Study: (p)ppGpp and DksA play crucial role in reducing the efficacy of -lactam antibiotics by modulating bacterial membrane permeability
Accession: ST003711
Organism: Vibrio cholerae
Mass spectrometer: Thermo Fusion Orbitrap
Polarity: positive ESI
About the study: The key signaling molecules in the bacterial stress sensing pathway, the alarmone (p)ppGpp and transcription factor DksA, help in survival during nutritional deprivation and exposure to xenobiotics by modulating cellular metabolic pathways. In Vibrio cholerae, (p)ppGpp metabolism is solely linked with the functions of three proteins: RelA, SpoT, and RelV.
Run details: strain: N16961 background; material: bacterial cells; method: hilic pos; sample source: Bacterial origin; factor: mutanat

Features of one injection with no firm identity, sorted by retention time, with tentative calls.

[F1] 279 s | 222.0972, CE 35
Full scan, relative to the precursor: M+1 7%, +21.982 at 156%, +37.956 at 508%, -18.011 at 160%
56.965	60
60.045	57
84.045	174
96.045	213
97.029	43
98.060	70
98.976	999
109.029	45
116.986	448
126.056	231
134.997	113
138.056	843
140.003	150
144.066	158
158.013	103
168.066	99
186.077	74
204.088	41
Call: The ion is C8H16NO6+. Much of the strong signal is not assigned to this ion.

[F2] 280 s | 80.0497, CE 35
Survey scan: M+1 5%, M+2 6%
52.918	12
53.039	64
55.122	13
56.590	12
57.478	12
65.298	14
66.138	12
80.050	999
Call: The ion is C5H6N+. This scan alone may not settle the call.

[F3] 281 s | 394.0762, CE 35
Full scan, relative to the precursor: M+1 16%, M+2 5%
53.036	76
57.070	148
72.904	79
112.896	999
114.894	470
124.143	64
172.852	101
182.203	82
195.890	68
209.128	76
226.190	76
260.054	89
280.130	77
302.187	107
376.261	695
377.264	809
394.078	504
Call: The ion is C13H17KN5O7+. This ion alone may not settle the call. Much of the strong signal is not assigned to this ion.

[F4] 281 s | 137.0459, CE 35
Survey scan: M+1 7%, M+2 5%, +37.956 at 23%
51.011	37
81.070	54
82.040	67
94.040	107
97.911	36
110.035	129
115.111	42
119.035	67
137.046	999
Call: [M+H]+ of C5H4N4O; best candidate, uncertain: Hypoxanthine, Oc1ncnc2nc[nH]c12.
Ranked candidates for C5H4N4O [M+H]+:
- Hypoxanthine, Oc1ncnc2nc[nH]c12 0.64
- Allopurinol, Oc1ncnc2n[nH]cc12 0.07
- none of these 0.29
Annotated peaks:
- m/z 51.011 C3HN+•
- m/z 82.040 C3H4N3+ (C2HNO lost)
- m/z 94.040 C4H4N3+ (HNCO lost)
- m/z 110.035 C4H4N3O+ (HCN lost)
- m/z 119.035 C5H3N4+ (H2O lost)
- m/z 137.046 precursor

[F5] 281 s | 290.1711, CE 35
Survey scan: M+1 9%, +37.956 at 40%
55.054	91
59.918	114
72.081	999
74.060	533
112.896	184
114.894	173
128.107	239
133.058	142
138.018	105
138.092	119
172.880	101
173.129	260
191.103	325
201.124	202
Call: Tentatively Val-Thr-Ala, CC(NC(=O)C(NC(=O)C(N)C(C)C)C(C)O)C(=O)O or a related isomer (C12H23N3O5, [M+H]+).
Ranked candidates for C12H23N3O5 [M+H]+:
- Val-Thr-Ala, CC(NC(=O)C(NC(=O)C(N)C(C)C)C(C)O)C(=O)O 0.26
- none of these 0.74
Annotated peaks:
- m/z 55.054 C4H7+
- m/z 72.081 C4H10N+
- m/z 74.060 C3H8NO+
- m/z 128.107 C7H14NO+
- m/z 138.092 C8H12NO+
- m/z 173.129 C8H17N2O2+
- m/z 191.103 C7H15N2O4+ (C5H9NO lost)
- m/z 201.124 C9H17N2O3+ (C3H7NO2 lost)

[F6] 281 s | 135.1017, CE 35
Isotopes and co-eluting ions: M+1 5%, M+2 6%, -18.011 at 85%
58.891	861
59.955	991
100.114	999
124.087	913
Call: Tentative composition C6H15O3+. Much of the strong signal is not assigned to this ion.

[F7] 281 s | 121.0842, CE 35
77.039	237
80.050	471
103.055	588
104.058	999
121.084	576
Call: The ion is C8H10N+. What was isolated is the M+1 isotope of that ion. The spectrum may be mixed.

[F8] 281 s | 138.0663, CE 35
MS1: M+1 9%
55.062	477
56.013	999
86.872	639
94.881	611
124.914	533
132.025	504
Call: C6H8N3O+; most likely C6H7N3O as [M+H]+. No structure assigned. Much of the strong signal is not assigned to this ion.

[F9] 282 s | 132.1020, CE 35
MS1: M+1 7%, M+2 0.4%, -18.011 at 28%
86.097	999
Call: C6H14NO2+; most likely C6H13NO2 as [M+H]+. No structure assigned. This scan alone may not settle the call.
Ranked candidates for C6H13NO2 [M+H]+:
- Leucine, CC(C)CC(N)C(=O)O 0.28
- Isoleucine, CCC(C)C(N)C(=O)O 0.07
- Norleucine, CCCCC(N)C(=O)O 0.04
- none of these 0.61
Annotated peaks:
- m/z 86.097 C5H12N+ (CH2O2 lost)

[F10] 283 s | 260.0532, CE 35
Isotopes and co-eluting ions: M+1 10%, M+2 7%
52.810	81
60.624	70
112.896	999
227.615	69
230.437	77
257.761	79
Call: Tentative composition C6H15NO8P+. This scan alone may not settle the call. Much of the strong signal is not assigned to this ion.

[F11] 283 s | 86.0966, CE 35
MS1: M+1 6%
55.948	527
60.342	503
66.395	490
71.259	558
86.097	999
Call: The ion is C5H12N+. May be an in-source fragment. Much of the strong signal is not assigned to this ion.

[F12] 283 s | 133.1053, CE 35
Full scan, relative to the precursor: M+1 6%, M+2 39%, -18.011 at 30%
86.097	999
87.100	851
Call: C6H14NO2+; most likely C6H13NO2 as [M+H]+. No structure assigned. What was isolated is the M+1 isotope of that ion.

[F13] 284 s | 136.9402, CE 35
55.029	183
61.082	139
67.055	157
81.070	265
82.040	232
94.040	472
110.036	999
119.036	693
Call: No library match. Formula: undetermined. The spectrum may be mixed.

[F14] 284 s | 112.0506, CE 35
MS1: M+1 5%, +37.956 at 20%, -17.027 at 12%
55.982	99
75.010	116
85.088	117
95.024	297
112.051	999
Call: C4H6N3O+; most likely C4H5N3O as [M+H]+. No structure assigned.

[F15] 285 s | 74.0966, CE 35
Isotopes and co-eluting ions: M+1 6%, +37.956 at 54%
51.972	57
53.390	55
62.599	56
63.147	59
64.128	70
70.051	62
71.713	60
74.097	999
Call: The ion is C4H12N+. This scan alone may not settle the call.
